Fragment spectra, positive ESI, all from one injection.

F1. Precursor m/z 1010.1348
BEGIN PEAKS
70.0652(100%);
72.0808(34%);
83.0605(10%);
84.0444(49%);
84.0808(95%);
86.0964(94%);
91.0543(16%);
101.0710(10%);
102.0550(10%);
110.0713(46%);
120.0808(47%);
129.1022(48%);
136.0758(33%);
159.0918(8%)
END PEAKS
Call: Fragments with one fitting formula: 159.0918 C10H11N2+, 136.0758 C8H10NO+, 129.1022 C6H13N2O+, 120.0808 C8H10N+, 110.0713 C5H8N3+, 102.0550 C4H8NO2+, 101.0710 C4H9N2O+, 91.0543 C7H7+, 86.0964 C5H12N+, 84.0808 C5H10N+, 84.0444 C4H6NO+, 83.0605 C4H7N2+, 72.0808 C4H10N+, 70.0652 C4H8N+. Possible markers: 136.0758 (tyrosine immonium), 120.0808 (phenylalanine immonium), 110.0713 (histidine immonium). Retention 164 s.

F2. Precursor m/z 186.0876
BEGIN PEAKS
70.0652(43%) C4H8N+ (loss of C3H4N2O3);
72.0808(28%) C4H10N+ (loss of C3H2N2O3);
84.0444(92%) C4H6NO+ (loss of C3H6N2O2);
84.0808(36%) C5H10N+ (loss of C2H2N2O3);
84.9597(32%);
96.0444(25%) C5H6NO+ (loss of C2H6N2O2);
99.0553(65%) C4H7N2O+ (loss of C3H5NO2);
126.0550(49%) C6H8NO2+ (loss of CH4N2O);
140.0708(49%);
140.1072(29%);
140.1435(92%);
141.0658(43%) C6H9N2O2+ (loss of CH3NO);
144.0659(34%) C6H10NO3+ (loss of CH2N2);
169.0609(100%) C7H9N2O3+ (loss of NH3)
END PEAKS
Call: Ion formula probably C7H12N3O3+. Estimated probability 0.78. Retention 140 s.

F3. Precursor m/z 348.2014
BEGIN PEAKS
58.9186(3%);
62.0603(100%);
86.0963(8%);
113.0594(30%) C6H9O2+;
114.0632(5%);
136.0621(28%);
271.0001(4%);
286.2238(4%)
END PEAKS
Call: Ion formula probably C16H30NO7+. Estimated probability 0.59. Retention 148 s.

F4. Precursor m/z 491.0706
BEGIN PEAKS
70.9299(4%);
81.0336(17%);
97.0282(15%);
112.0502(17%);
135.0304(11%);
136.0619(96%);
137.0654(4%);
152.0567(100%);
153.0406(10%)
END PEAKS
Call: Fragments with one fitting formula: 136.0619 C5H6N5+, 135.0304 C5H3N4O+, 112.0502 C4H6N3O+, 97.0282 C5H5O2+, 81.0336 C5H5O+. Possible markers: 136.0619 (protonated adenine). Retention 129 s.

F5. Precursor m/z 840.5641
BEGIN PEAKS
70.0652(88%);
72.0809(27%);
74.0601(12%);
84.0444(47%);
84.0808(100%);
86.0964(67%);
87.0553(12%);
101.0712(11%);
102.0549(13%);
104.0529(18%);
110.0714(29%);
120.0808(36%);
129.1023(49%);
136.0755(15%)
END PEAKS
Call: Fragments with one fitting formula: 136.0755 C8H10NO+, 129.1023 C6H13N2O+, 120.0808 C8H10N+, 110.0714 C5H8N3+, 102.0549 C4H8NO2+, 101.0712 C4H9N2O+, 87.0553 C3H7N2O+, 86.0964 C5H12N+, 84.0808 C5H10N+, 84.0444 C4H6NO+, 74.0601 C3H8NO+, 72.0809 C4H10N+, 70.0652 C4H8N+. Possible markers: 120.0808 (phenylalanine immonium), 110.0714 (histidine immonium), 86.0964 (leucine or isoleucine immonium). Retention 142 s.

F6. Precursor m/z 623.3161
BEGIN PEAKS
55.0547(6%) C4H7+;
57.0702(33%) C4H9+;
71.0856(25%) C5H11+;
81.0700(5%) C6H9+;
85.1013(11%) C6H13+;
95.0855(22%) C7H11+;
176.9921(9%) C3H7NaO5P+;
203.0531(8%) C6H12NaO6+;
265.0080(23%) C6H11NaO8P+;
283.0191(64%) C6H13NaO9P+;
341.3045(48%) C21H41O3+;
443.2547(69%) C21H41NaO6P+ (loss of C6H12O6);
618.7089(6%);
623.3156(100%) precursor
END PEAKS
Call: Likely the lipid LPI 18:0 (C27H53O12P, [M+Na]+). Estimated probability 0.76. Retention 234 s.

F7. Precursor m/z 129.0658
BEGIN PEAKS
56.0498(7%) C3H6N+ (loss of C2H3NO2);
83.0604(40%) C4H7N2+ (loss of CH2O2);
83.0679(6%);
84.0444(100%) C4H6NO+ (loss of CH3NO);
84.0808(34%);
129.0654(21%) precursor
END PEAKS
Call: [M+H-H2O]+ of C5H10N2O3; probably Glutamine, NC(=O)CCC(N)C(=O)O or a near isomer. Likely class: Carboxylic acids and derivatives. Estimated probability 0.82. Retention 154 s.
Ranked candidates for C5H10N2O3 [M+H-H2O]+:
0.45 Glutamine, NC(=O)CCC(N)C(=O)O
0.55 none of these

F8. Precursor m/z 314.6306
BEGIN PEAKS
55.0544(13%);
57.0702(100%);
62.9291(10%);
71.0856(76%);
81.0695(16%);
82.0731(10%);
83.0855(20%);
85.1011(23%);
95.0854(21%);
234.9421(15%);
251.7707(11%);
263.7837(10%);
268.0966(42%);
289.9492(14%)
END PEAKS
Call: Fragments with one fitting formula: 95.0854 C7H11+, 85.1011 C6H13+, 83.0855 C6H11+, 81.0695 C6H9+, 71.0856 C5H11+, 57.0702 C4H9+, 55.0544 C4H7+. Retention 217 s.

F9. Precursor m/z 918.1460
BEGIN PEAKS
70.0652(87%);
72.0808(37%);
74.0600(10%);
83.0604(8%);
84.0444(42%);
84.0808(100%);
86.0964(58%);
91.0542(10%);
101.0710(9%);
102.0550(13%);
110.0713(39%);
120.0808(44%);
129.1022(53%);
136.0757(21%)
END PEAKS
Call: Fragments with one fitting formula: 136.0757 C8H10NO+, 129.1022 C6H13N2O+, 120.0808 C8H10N+, 110.0713 C5H8N3+, 102.0550 C4H8NO2+, 101.0710 C4H9N2O+, 91.0542 C7H7+, 86.0964 C5H12N+, 84.0808 C5H10N+, 84.0444 C4H6NO+, 83.0604 C4H7N2+, 74.0600 C3H8NO+, 72.0808 C4H10N+, 70.0652 C4H8N+. Possible markers: 136.0757 (tyrosine immonium), 120.0808 (phenylalanine immonium), 110.0713 (histidine immonium). Retention 148 s.

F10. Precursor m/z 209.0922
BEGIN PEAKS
70.0651(83%) C4H8N+ (loss of C6H5NO3);
84.0444(52%) C4H6NO+ (loss of C6H7NO2);
97.0760(28%) C5H9N2+ (loss of C5H4O3);
98.0600(26%) C5H8NO+ (loss of C5H5NO2);
110.0711(41%);
111.0553(33%) C5H7N2O+ (loss of C5H6O2);
117.9595(34%);
122.0714(53%);
123.0794(33%);
138.1028(25%);
163.0979(100%);
164.0161(44%);
164.0815(37%);
181.0964(52%) C9H13N2O2+ (loss of CO)
END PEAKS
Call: Ion formula probably C10H13N2O3+. Another ion of the same compound would help confirm this. Estimated probability 0.72. Retention 331 s.

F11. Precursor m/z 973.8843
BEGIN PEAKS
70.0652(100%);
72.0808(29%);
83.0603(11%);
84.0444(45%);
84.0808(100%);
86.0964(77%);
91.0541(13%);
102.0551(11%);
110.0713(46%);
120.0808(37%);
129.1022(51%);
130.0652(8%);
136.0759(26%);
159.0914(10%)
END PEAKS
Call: Fragments with one fitting formula: 159.0914 C10H11N2+, 136.0759 C8H10NO+, 130.0652 C9H8N+, 129.1022 C6H13N2O+, 120.0808 C8H10N+, 110.0713 C5H8N3+, 102.0551 C4H8NO2+, 91.0541 C7H7+, 86.0964 C5H12N+, 84.0808 C5H10N+, 84.0444 C4H6NO+, 83.0603 C4H7N2+, 72.0808 C4H10N+, 70.0652 C4H8N+. Possible markers: 136.0759 (tyrosine immonium), 120.0808 (phenylalanine immonium), 110.0713 (histidine immonium). Retention 153 s.

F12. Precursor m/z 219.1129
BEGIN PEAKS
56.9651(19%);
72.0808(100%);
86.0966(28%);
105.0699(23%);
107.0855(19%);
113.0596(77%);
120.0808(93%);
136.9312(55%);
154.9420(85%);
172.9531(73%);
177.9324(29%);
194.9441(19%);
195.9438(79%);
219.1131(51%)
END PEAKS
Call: Ion formula probably C12H15N2O2+. Retention 120 s.

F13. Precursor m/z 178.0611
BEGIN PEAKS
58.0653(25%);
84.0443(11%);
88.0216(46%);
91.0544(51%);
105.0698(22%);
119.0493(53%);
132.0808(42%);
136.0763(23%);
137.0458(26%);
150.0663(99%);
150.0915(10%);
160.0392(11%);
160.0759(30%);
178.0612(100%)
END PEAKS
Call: Ion formula probably C8H8N3O2+. This spectrum alone may not be enough to confirm it. Retention 165 s.

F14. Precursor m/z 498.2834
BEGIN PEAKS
57.0702(26%) C4H9+;
60.0446(12%) C2H6NO+;
71.0856(17%) C5H11+;
81.0699(13%) C6H9+;
88.0393(66%) C3H6NO2+;
95.0855(15%) C7H11+;
98.9842(29%) H4O4P+;
106.0499(29%) C3H8NO3+;
126.0219(31%);
155.0102(25%) C3H8O5P+;
313.2736(100%) C19H37O3+ (loss of C3H8NO6P);
337.2523(20%);
393.2397(28%) C19H38O6P+ (loss of C3H7NO3);
462.2672(35%)
END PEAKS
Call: Tentatively the lipid LPS 16:0 (C22H44NO9P, [M+H]+). A better scan would help confirm this. Estimated probability 0.68. Retention 171 s.

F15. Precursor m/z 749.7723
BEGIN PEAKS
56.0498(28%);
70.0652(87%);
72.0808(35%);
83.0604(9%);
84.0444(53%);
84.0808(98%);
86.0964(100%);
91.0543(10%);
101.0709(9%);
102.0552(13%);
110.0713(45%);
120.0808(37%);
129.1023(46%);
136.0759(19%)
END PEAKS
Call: Fragments with one fitting formula: 136.0759 C8H10NO+, 129.1023 C6H13N2O+, 120.0808 C8H10N+, 110.0713 C5H8N3+, 102.0552 C4H8NO2+, 101.0709 C4H9N2O+, 91.0543 C7H7+, 86.0964 C5H12N+, 84.0808 C5H10N+, 84.0444 C4H6NO+, 83.0604 C4H7N2+, 72.0808 C4H10N+, 70.0652 C4H8N+, 56.0498 C3H6N+. Possible markers: 136.0759 (tyrosine immonium), 120.0808 (phenylalanine immonium), 110.0713 (histidine immonium). Retention 158 s.

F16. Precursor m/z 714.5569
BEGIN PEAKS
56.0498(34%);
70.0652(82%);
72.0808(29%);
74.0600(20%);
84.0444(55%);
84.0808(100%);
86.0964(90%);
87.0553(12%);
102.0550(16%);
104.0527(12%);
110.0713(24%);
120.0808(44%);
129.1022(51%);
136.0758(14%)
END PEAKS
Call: Fragments with one fitting formula: 136.0758 C8H10NO+, 129.1022 C6H13N2O+, 120.0808 C8H10N+, 110.0713 C5H8N3+, 102.0550 C4H8NO2+, 87.0553 C3H7N2O+, 86.0964 C5H12N+, 84.0808 C5H10N+, 84.0444 C4H6NO+, 74.0600 C3H8NO+, 72.0808 C4H10N+, 70.0652 C4H8N+, 56.0498 C3H6N+. Possible markers: 120.0808 (phenylalanine immonium), 110.0713 (histidine immonium), 86.0964 (leucine or isoleucine immonium). Retention 153 s.

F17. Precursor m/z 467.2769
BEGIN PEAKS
57.0338(17%) C3H5O+;
57.0702(54%) C4H9+;
67.0544(11%) C5H7+;
71.0856(30%) C5H11+;
75.0441(17%) C3H7O2+;
81.0697(15%) C6H9+;
85.1012(17%) C6H13+;
95.0854(18%) C7H11+;
98.9842(47%) H4O4P+;
112.9998(83%) CH6O4P+;
155.0105(53%) C3H8O5P+;
295.3185(13%);
313.2736(100%) C19H37O3+ (loss of C3H7O5P);
449.2638(14%)
END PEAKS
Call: Ion formula probably C22H44O8P+. Estimated probability 0.68. Retention 178 s.

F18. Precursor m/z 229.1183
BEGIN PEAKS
67.0543(11%) C5H7+ (loss of C5H10N2O4);
70.0652(100%) C4H8N+ (loss of C6H9NO4);
72.0808(61%) C4H10N+ (loss of C6H7NO4);
81.0700(12%) C6H9+ (loss of C4H8N2O4);
84.0445(47%) C4H6NO+ (loss of C6H11NO3);
84.0806(16%) C5H10N+ (loss of C5H7NO4);
86.0966(16%) C5H12N+ (loss of C5H5NO4);
95.0856(13%) C7H11+ (loss of C3H6N2O4);
98.0965(11%) C6H12N+ (loss of C4H5NO4);
118.0863(18%) C5H12NO2+ (loss of C5H5NO2);
181.0973(32%) C9H13N2O2+ (loss of CH4O2);
183.1128(57%) C9H15N2O2+ (loss of CH2O2);
211.1080(22%) C10H15N2O3+ (loss of H2O);
229.1176(13%) precursor
END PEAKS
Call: [M+H]+ of C10H16N2O4; a weak lead is Pyroglutamylvaline, CC(C)C(NC(=O)C1CCC(=O)N1)C(=O)O or something close to it. Likely class: Carboxylic acids and derivatives. Estimated probability 0.52. Retention 180 s.
Ranked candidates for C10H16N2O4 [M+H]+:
0.34 Pyroglutamylvaline, CC(C)C(NC(=O)C1CCC(=O)N1)C(=O)O
0.04 3-(3,6-dioxo-5-propan-2-ylpiperazin-2-yl)propanoic acid, CC(C)C1NC(=O)C(CCC(=O)O)NC1=O
0.62 none of these

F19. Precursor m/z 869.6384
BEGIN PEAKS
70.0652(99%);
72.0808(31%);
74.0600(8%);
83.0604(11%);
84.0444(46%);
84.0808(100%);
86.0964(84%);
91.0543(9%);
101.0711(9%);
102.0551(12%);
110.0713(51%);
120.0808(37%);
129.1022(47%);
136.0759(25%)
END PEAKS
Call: Fragments with one fitting formula: 136.0759 C8H10NO+, 129.1022 C6H13N2O+, 120.0808 C8H10N+, 110.0713 C5H8N3+, 102.0551 C4H8NO2+, 101.0711 C4H9N2O+, 91.0543 C7H7+, 86.0964 C5H12N+, 84.0808 C5H10N+, 84.0444 C4H6NO+, 83.0604 C4H7N2+, 74.0600 C3H8NO+, 72.0808 C4H10N+, 70.0652 C4H8N+. Possible markers: 136.0759 (tyrosine immonium), 120.0808 (phenylalanine immonium), 110.0713 (histidine immonium). Retention 365 s.

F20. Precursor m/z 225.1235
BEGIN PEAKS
67.0543(29%) C5H7+ (loss of C6H10N2O3);
69.0700(27%) C5H9+ (loss of C6H8N2O3);
70.0653(38%) C4H8N+ (loss of C7H9NO3);
81.0699(34%) C6H9+ (loss of C5H8N2O3);
84.0444(97%) C4H6NO+ (loss of C7H11NO2);
84.0806(24%) C5H10N+ (loss of C6H7NO3);
86.0965(100%) C5H12N+ (loss of C6H5NO3);
91.0542(24%) C7H7+ (loss of C4H10N2O3);
95.0859(39%) C7H11+ (loss of C4H6N2O3);
151.0616(66%);
156.9754(30%);
197.1287(68%) C10H17N2O2+ (loss of CO);
201.9731(40%);
225.1236(68%) precursor
END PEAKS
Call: Ion formula probably C11H17N2O3+. Estimated probability 0.80. Retention 141 s.

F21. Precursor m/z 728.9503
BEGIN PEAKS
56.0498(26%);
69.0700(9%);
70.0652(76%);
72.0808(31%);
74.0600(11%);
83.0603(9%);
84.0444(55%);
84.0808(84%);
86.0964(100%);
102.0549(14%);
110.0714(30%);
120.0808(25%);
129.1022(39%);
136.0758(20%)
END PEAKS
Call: Fragments with one fitting formula: 136.0758 C8H10NO+, 129.1022 C6H13N2O+, 120.0808 C8H10N+, 110.0714 C5H8N3+, 102.0549 C4H8NO2+, 86.0964 C5H12N+, 84.0808 C5H10N+, 84.0444 C4H6NO+, 83.0603 C4H7N2+, 74.0600 C3H8NO+, 72.0808 C4H10N+, 70.0652 C4H8N+, 69.0700 C5H9+, 56.0498 C3H6N+. Possible markers: 136.0758 (tyrosine immonium), 120.0808 (phenylalanine immonium), 110.0714 (histidine immonium). Retention 160 s.

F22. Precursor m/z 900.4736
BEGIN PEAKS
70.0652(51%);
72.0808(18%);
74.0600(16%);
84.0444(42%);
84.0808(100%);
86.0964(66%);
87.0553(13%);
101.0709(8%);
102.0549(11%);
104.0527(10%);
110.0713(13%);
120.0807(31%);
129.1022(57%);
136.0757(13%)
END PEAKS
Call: Fragments with one fitting formula: 136.0757 C8H10NO+, 129.1022 C6H13N2O+, 120.0807 C8H10N+, 110.0713 C5H8N3+, 102.0549 C4H8NO2+, 101.0709 C4H9N2O+, 87.0553 C3H7N2O+, 86.0964 C5H12N+, 84.0808 C5H10N+, 84.0444 C4H6NO+, 74.0600 C3H8NO+, 72.0808 C4H10N+, 70.0652 C4H8N+. Possible markers: 120.0807 (phenylalanine immonium), 86.0964 (leucine or isoleucine immonium), 84.0808 (lysine or pipecolate immonium). Retention 152 s.

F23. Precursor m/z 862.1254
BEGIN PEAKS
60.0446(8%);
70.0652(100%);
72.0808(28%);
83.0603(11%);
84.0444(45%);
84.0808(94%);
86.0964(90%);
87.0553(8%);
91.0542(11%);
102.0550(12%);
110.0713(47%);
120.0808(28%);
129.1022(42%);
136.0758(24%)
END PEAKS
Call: Fragments with one fitting formula: 136.0758 C8H10NO+, 129.1022 C6H13N2O+, 120.0808 C8H10N+, 110.0713 C5H8N3+, 102.0550 C4H8NO2+, 91.0542 C7H7+, 87.0553 C3H7N2O+, 86.0964 C5H12N+, 84.0808 C5H10N+, 84.0444 C4H6NO+, 83.0603 C4H7N2+, 72.0808 C4H10N+, 70.0652 C4H8N+, 60.0446 C2H6NO+. Possible markers: 136.0758 (tyrosine immonium), 120.0808 (phenylalanine immonium), 110.0713 (histidine immonium). Retention 362 s.

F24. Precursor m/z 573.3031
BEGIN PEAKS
55.0545(5%) C4H7+;
57.0338(6%) C3H5O+;
57.0702(31%) C4H9+;
67.0544(5%) C5H7+;
69.0699(6%) C5H9+;
71.0856(17%) C5H11+;
81.0699(9%) C6H9+;
85.1012(9%) C6H13+;
95.0856(11%) C7H11+;
98.9842(27%) H4O4P+;
109.1011(5%) C8H13+;
155.0105(20%) C3H8O5P+;
313.2736(100%) C19H37O3+;
393.2390(5%) C19H38O6P+ (loss of C6H12O6)
END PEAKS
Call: Tentatively the lipid LPI 16:0 (C25H49O12P, [M+H]+). Estimated probability 0.51. Retention 179 s.

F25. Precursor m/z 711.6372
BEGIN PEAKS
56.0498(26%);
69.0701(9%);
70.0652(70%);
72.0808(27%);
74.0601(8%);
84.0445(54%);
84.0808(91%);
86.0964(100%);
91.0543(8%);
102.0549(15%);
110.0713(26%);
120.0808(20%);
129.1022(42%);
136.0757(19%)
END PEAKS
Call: Fragments with one fitting formula: 136.0757 C8H10NO+, 129.1022 C6H13N2O+, 120.0808 C8H10N+, 110.0713 C5H8N3+, 102.0549 C4H8NO2+, 91.0543 C7H7+, 86.0964 C5H12N+, 84.0808 C5H10N+, 84.0445 C4H6NO+, 74.0601 C3H8NO+, 72.0808 C4H10N+, 70.0652 C4H8N+, 69.0701 C5H9+, 56.0498 C3H6N+. Possible markers: 136.0757 (tyrosine immonium), 120.0808 (phenylalanine immonium), 110.0713 (histidine immonium). Ranked ion formulas (unconfirmed): C46H83N2O3+ (score 0.11, explains 95%). Retention 151 s.

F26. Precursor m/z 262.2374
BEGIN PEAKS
56.0497(5%) C3H6N+;
58.0654(5%) C3H8N+;
70.0654(13%) C4H8N+ (loss of C10H24O3);
72.0804(3%) C4H10N+ (loss of C10H22O3);
74.0599(3%) C3H8NO+ (loss of C11H24O2);
88.0757(21%) C4H10NO+ (loss of C10H22O2);
91.0541(13%) C7H7+ (loss of C7H25NO3);
107.0492(5%);
118.0855(3%) C5H12NO2+ (loss of C9H20O);
120.0809(6%);
214.2176(33%);
218.0323(4%);
245.0918(8%);
262.2379(100%) precursor
END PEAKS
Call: Ion formula probably C14H32NO3+. Estimated probability 0.79. Retention 155 s.

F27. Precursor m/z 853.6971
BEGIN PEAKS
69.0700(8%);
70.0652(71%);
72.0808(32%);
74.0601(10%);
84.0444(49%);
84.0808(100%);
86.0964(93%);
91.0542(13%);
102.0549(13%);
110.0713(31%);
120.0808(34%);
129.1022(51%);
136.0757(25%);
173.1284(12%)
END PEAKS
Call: Fragments with one fitting formula: 173.1284 C8H17N2O2+, 136.0757 C8H10NO+, 129.1022 C6H13N2O+, 120.0808 C8H10N+, 110.0713 C5H8N3+, 102.0549 C4H8NO2+, 91.0542 C7H7+, 86.0964 C5H12N+, 84.0808 C5H10N+, 84.0444 C4H6NO+, 74.0601 C3H8NO+, 72.0808 C4H10N+, 70.0652 C4H8N+, 69.0700 C5H9+. Possible markers: 136.0757 (tyrosine immonium), 120.0808 (phenylalanine immonium), 110.0713 (histidine immonium). Retention 149 s.

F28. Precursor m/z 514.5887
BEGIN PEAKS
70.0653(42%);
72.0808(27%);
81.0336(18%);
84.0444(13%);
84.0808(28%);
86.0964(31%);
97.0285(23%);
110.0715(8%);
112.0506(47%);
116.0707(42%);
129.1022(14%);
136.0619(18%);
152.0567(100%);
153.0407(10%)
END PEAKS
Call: Fragments with one fitting formula: 136.0619 C5H6N5+, 129.1022 C6H13N2O+, 116.0707 C5H10NO2+, 112.0506 C4H6N3O+, 110.0715 C5H8N3+, 97.0285 C5H5O2+, 86.0964 C5H12N+, 84.0808 C5H10N+, 84.0444 C4H6NO+, 81.0336 C5H5O+, 72.0808 C4H10N+, 70.0653 C4H8N+. Possible markers: 136.0619 (protonated adenine), 86.0964 (leucine or isoleucine immonium), 84.0808 (lysine or pipecolate immonium). Retention 137 s.

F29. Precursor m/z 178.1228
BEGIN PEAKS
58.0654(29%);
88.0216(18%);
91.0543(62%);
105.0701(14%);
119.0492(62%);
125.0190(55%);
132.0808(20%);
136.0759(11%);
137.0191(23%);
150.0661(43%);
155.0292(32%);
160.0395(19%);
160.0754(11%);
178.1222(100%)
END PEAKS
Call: C11H16NO+; most likely C11H15NO as [M+H]+. No structure assigned. Retention 129 s.

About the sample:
MS platform: Q Exactive
Run type: blank
Method: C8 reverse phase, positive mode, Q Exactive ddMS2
Dataset: Mice GIMap Small-Intestine Positive
MassIVE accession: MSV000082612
